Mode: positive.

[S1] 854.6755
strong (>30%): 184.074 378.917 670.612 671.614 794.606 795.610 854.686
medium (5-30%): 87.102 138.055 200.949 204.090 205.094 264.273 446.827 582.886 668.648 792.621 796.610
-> Tentatively the lipid SM 42:1;O3 (C47H95N2O7P, [M+Na]+). The selected precursor is its M+1 isotope peak. Estimated probability 0.51. RT = 6.7 min

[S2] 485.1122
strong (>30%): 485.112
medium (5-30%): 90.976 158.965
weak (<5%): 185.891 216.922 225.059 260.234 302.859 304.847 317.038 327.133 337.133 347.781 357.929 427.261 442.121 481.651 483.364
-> Tentative composition C23H21F3N2NaO3S+. This ion alone may not settle the call. RT = 6.8 min

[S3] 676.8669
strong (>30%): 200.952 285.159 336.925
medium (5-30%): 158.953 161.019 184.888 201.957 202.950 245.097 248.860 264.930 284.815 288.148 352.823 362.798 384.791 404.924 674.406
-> Likely inorganic or metal-containing ion. Estimated probability 0.65. RT = 6.8 min

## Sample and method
Mass spectrometer: maXis
Study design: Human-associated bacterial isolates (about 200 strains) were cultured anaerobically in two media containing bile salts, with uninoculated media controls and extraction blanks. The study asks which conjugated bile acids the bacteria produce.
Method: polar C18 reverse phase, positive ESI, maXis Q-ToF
Run type: blank
Data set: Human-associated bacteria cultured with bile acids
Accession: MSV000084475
